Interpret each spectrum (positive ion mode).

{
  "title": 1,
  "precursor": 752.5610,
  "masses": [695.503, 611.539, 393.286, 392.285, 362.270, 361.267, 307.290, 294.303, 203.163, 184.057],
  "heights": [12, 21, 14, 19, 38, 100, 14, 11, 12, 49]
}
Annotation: A weak lead: PE O-38:5, C43H78NO7P, [M+H]+. A better scan would help confirm this. Eluted at 493 s.

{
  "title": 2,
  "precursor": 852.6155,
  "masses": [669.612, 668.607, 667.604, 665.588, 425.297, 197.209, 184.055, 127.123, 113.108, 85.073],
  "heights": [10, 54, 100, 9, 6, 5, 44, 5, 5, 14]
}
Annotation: Best ion formula, uncertain: C48H87NO9P+. Eluted at 503 s.

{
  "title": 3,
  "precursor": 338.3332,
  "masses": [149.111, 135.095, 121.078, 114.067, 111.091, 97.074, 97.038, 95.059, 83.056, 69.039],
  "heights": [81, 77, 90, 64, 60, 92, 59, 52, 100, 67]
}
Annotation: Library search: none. No formula scored well. Small ions: 111.091 C6H11N2+. Eluted at 523 s.

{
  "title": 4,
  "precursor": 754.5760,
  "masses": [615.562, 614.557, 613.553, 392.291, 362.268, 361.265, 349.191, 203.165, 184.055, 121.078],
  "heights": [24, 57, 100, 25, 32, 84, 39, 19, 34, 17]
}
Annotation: Best ion formula, uncertain: C43H81NO7P+. Eluted at 528 s.

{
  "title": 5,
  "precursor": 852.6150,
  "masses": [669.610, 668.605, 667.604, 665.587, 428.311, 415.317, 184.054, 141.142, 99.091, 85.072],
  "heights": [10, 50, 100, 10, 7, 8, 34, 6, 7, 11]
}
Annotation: Best ion formula, uncertain: C48H87NO9P+. Eluted at 541 s.

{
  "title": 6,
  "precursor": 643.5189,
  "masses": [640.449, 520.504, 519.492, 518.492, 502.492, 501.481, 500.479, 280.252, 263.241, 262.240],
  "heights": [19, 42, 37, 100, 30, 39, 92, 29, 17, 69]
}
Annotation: Best ion formula, uncertain: C36H72N2O5P+. Another ion of the same compound would help confirm this. Eluted at 564 s.

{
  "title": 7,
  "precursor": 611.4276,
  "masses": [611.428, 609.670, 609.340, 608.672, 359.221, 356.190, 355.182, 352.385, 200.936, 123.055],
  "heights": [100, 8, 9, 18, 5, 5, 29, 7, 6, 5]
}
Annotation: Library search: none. No formula scored well. Small ions: 123.055 C6H7N2O+. Eluted at 575 s.

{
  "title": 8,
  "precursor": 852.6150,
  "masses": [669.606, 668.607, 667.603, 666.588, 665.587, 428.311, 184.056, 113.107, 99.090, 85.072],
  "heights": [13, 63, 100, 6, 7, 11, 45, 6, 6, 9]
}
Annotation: Best ion formula, uncertain: C48H87NO9P+. Eluted at 580 s.

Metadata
Instrument: maXis
Run details: run type: standard; extract: dichloromethane-methanol (1:1); method: C18 reverse phase, ESI positive, maXis
Project: Sarcophyton coral samples from Palau
